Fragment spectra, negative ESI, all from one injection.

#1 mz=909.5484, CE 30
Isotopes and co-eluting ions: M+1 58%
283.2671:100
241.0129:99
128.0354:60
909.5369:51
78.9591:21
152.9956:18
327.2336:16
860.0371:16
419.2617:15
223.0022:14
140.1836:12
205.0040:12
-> Ion formula probably C49H82O13P-. A better scan would help confirm this. It comes off at 993 s.

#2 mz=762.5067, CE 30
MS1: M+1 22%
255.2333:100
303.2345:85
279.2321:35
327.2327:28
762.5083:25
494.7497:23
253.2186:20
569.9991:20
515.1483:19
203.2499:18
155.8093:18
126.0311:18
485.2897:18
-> Ion formula C43H73NO8P-; adduct and structure open. A better scan would help confirm this. It comes off at 995 s.

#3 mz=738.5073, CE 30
279.2330:100 = C18H31O2-
277.2169:8 = C18H29O2-
688.5396:6
738.5057:6 = precursor
299.9293:6
281.2494:5 = C18H33O2-
640.6057:5
443.2501:5
254.7816:5
232.1051:5
290.2539:5
-> Likely formula C41H74NO8P ([M-H]-, ion C41H73NO8P-). Class: Glycerophospholipids. A better scan would help confirm this. It comes off at 997 s.

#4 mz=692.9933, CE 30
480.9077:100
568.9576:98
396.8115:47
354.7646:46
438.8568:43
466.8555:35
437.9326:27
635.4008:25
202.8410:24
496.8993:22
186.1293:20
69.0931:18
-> Reads as inorganic or metal-containing ion. It comes off at 997 s.

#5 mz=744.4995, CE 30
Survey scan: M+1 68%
436.2838:100 = C21H43NO6P-
281.2266:60 = C21H29-
140.0122:57 = C2H7NO4P-
325.2175:46 = C22H29O2-
239.2390:29
558.3252:28
595.1971:26
78.9588:25 = O3P-
196.0372:23 = C5H11NO5P-
74.0922:20
-> Likely the lipid PE O-38:8 (C43H72NO7P, [M-H]-). A better scan would help confirm this. It comes off at 998 s.

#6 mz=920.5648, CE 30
112.9855:100 = C2H2NaO4-
768.3221:10
790.0367:10
772.0319:10
395.7177:9
819.3692:9
223.9558:8
159.0707:8
203.8173:8
223.9331:8
209.7817:8
-> Ion formula probably C48H84NNaO12P-. This ion alone may not settle the call. It comes off at 998 s.

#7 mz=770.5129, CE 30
325.2179:100 = C22H29O2-
283.2419:99
460.2823:87 = C23H43NO6P-
327.2323:83 = C22H31O2-
196.0380:82 = C5H11NO5P-
770.5098:76 = precursor
756.8276:68
594.9825:64
422.3062:61 = C28H40NO2-
246.1408:57
251.2019:55 = C16H27O2-
116.8703:52
-> Likely formula C45H74NO7P ([M-H]-, ion C45H73NO7P-). Class: Glycerophospholipids. It comes off at 1002 s.

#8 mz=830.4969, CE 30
255.2327:100 = C16H31O2-
304.2361:60
305.2399:39
256.2364:36
303.2332:35 = C20H31O2-
327.2337:32 = C22H31O2-
257.2392:30
769.5416:26
762.5057:23
770.5433:22
306.2428:21 = C19H32NO2-
78.9589:9 = O3P-
283.2453:8
608.3401:6
-> Likely the lipid PE 38:6 (C43H74NO8P, [M-H+HCOONa]-). This ion alone may not settle the call. The spectrum may be mixed. It comes off at 1003 s.

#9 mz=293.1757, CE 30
221.1546:100 = C14H21O2- (C3H4O2 lost)
236.1050:81 = C13H16O4-•
220.1467:36 = C14H20O2-•
193.1599:27 = C13H21O- (C4H4O3 lost)
293.1771:15 = precursor
192.1156:11 = C12H16O2-•
249.1857:7 = C16H25O2- (CO2 lost)
242.1979:3
71.0136:3
63.0946:3
111.8727:3
-> [M-H]- of C17H26O4; probably CC(C)(C)C1=CC(O)(CCC(=O)O)C=C(C(C)(C)C)C1=O or a near isomer. Class: Prenol lipids. It comes off at 1003 s.
Chance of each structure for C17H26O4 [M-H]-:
CC(C)(C)C1=CC(O)(CCC(=O)O)C=C(C(C)(C)C)C1=O, p=44%
something else, p=56%

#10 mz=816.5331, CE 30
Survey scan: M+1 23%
303.2329:100 = C20H31O2-
255.2333:62 = C16H31O2-
766.5416:37
530.5658:6 = C37H72N-
77.8905:4
-> Likely the lipid PC 36:4 (C44H80NO8P, [M+Cl]-). It comes off at 1005 s.

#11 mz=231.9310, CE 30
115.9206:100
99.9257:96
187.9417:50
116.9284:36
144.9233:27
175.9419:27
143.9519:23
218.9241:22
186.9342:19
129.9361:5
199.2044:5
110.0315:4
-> Reads as inorganic or metal-containing ion. It comes off at 1006 s.

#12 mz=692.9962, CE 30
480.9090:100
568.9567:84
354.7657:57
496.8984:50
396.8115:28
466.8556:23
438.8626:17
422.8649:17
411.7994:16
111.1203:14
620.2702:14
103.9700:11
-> Reads as inorganic or metal-containing ion. It comes off at 1008 s.

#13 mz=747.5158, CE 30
687.5446:100
168.0430:63 = C8H8O4-•
78.9590:52 = O3P-
303.2325:11 = C20H31O2-
304.2370:10
747.5122:2 = precursor
687.4239:2
-> Ion formula probably C40H76O10P-. A better scan would help confirm this. The spectrum may be mixed. It comes off at 1008 s.

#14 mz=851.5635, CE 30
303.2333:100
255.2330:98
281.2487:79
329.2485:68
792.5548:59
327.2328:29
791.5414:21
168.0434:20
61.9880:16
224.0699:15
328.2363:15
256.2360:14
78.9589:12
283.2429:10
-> Ion formula C47H81NO10P-; adduct and structure open. Class: Glycerophospholipids. The selected precursor is its M+1 isotope peak. It comes off at 1013 s.

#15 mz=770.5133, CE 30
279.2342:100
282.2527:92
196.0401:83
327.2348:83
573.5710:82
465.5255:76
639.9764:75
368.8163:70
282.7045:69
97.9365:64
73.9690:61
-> Ion formula probably C45H73NO7P-. This ion alone may not settle the call. Much of the strong signal is not assigned to this ion. It comes off at 1019 s.

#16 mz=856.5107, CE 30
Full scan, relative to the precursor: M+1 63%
281.2481:100 = C18H33O2-
327.2336:70 = C22H31O2-
788.5176:56
529.8049:10
174.1331:10
213.7951:9
119.9813:8
77.0320:8
64.0160:7 = C2H3NNa-
-> Likely the lipid PE 40:7 (C45H76NO8P, [M-H+HCOONa]-). This ion alone may not settle the call. It comes off at 1021 s.

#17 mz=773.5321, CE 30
713.5600:100
168.0430:69 = C8H8O4-•
78.9590:53 = O3P-
281.2487:33 = C18H33O2-
329.2479:9 = C22H33O2-
330.2508:8
773.5286:6 = precursor
152.9961:2
-> Ion formula C42H78O10P-; adduct and structure open. Class: Glycerophospholipids. A better scan would help confirm this. The spectrum may be mixed. It comes off at 1021 s.

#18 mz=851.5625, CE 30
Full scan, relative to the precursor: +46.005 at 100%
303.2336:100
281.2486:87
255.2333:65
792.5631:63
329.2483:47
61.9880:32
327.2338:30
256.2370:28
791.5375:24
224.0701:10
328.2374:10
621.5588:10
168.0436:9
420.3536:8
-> Ion formula C47H81NO10P-; adduct and structure open. Class: Glycerophospholipids. The selected precursor is its M+1 isotope peak. It comes off at 1024 s.

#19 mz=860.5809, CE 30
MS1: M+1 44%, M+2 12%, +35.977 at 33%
279.2329:100 = C18H31O2-
327.2328:97 = C22H31O2-
283.2675:95
800.5615:57 = C47H79NO7P- (C2H4O2 lost)
241.0118:54 = C6H10O8P-
490.3298:39 = C25H49NO6P-
78.9589:38 = O3P-
152.9955:26 = C3H6O5P-
283.2422:23 = C21H31-
223.0007:15 = C6H8O7P-
581.3088:12
224.0691:11 = C7H15NO5P-
229.1967:10 = C17H25-
59.0134:10 = C2H3O2-
-> Ion formula probably C49H83NO9P-. This ion alone may not settle the call. It comes off at 1029 s.

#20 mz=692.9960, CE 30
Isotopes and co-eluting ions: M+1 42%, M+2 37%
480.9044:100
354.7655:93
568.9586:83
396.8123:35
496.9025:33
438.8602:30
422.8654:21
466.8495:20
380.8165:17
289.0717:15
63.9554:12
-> Reads as inorganic or metal-containing ion. It comes off at 1030 s.

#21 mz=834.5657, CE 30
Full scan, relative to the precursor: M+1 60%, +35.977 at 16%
283.2662:100
327.2329:63 = C22H31O2-
152.9958:51 = C3H6O5P-
774.5438:42 = C45H77NO7P- (C2H4O2 lost)
78.9589:30 = O3P-
464.3140:22 = C23H47NO6P-
419.2563:22 = C21H40O6P-
747.4971:19 = C43H72O8P- (C4H9NO lost)
437.2676:8 = C21H42O7P-
239.2377:7 = C16H31O-
446.3044:7 = C23H45NO5P-
224.0690:6 = C7H15NO5P-
168.0425:5 = C4H11NO4P-
96.9696:5 = H2O4P-
-> Ion formula C47H81NO9P-; adduct and structure open. Class: Glycerophospholipids. It comes off at 1031 s.

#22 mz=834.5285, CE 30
283.2662:100
327.2329:57 = C22H31O2-
152.9957:50 = C3H6O5P-
774.5453:36
78.9589:30 = O3P-
419.2570:24 = C21H40O6P-
464.3146:23 = C23H47NO6P-
747.4973:20 = C43H72O8P- (C3H5NO2 lost)
446.3036:8 = C23H45NO5P-
437.2658:8
168.0432:7 = C4H11NO4P-
224.0704:6
229.1957:5 = C17H25-
239.2381:5 = C16H31O-
-> Ion formula C46H77NO10P-; adduct and structure open. Class: Glycerophospholipids. The spectrum may be mixed. It comes off at 1032 s.

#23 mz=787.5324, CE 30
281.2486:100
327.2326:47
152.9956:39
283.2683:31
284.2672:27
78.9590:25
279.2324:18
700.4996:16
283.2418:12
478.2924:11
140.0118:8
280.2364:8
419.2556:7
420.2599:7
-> [M-H]- of PS 36:2, C42H78NO10P. The selected precursor is its M+1 isotope peak. It comes off at 1033 s.

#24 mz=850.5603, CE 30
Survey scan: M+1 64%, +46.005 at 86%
255.2333:100 = C16H31O2-
327.2321:47 = C22H31O2-
790.5273:40
283.2407:16
78.9589:9 = O3P-
168.0426:9 = C4H11NO4P-
152.9959:8 = C3H6O5P-
337.0245:7
61.9879:6
231.1615:6
-> Likely the lipid PC 38:6 (C46H80NO8P, [M+HCOO]-). It comes off at 1034 s.

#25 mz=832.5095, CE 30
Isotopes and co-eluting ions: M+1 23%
281.2483:100 = C18H33O2-
303.2332:92 = C20H31O2-
764.5235:45 = C43H75NO8P- (CHNaO2 lost)
255.2322:25 = C16H31O2-
329.2484:11 = C22H33O2-
532.8217:9
698.7179:8
775.6653:8
282.2486:8
171.1962:7
-> Likely the lipid PE 38:5 (C43H76NO8P, [M-H+HCOONa]-). This ion alone may not settle the call. It comes off at 1038 s.

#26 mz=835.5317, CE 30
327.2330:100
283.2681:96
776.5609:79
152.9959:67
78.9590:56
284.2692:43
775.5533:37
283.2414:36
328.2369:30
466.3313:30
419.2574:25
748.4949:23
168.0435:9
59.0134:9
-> Ion formula C43H80O13P-; adduct and structure open. A better scan would help confirm this. The spectrum may be mixed. It comes off at 1041 s.

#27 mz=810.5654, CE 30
283.2642:100 = C18H35O2-
303.2329:49 = C20H31O2-
152.9958:47 = C3H6O5P-
78.9590:25 = O3P-
723.4979:24 = C41H72O8P- (C4H9NO lost)
419.2573:19 = C21H40O6P-
750.5469:11
437.2677:9 = C21H42O7P-
464.3147:4 = C23H47NO6P-
96.9695:4 = H2O4P-
259.2424:4
284.2679:4
439.2249:4
-> Likely formula C44H80NO7P ([M+HCOO]-, ion C45H81NO9P-). Class: Glycerophospholipids. A better scan would help confirm this. The spectrum may be mixed. It comes off at 1042 s.

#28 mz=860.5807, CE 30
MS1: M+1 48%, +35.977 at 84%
283.2655:100
279.2330:99 = C18H31O2-
327.2311:90 = C15H36O5P-
241.0124:88 = C6H10O8P-
152.9959:29 = C3H6O5P-
490.3377:27
692.0520:26
78.9589:24 = O3P-
52.9706:18
-> Ion formula probably C49H83NO9P-. This ion alone may not settle the call. It comes off at 1042 s.

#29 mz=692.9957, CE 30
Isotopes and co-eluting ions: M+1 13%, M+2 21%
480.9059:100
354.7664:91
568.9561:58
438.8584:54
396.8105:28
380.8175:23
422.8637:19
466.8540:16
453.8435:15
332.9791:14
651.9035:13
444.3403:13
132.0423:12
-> Reads as inorganic or metal-containing ion. It comes off at 1043 s.

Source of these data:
Acquired on: Thermo Q Exactive Orbitrap
Run details: run type: pooled QC; method: negative mode; material: Heart; chromatography: Reversed phase; Imtakt Cadenza CD-C18 (150 x 2.1mm, 3um); treatment: High Fat Diet; genotype: WT
Data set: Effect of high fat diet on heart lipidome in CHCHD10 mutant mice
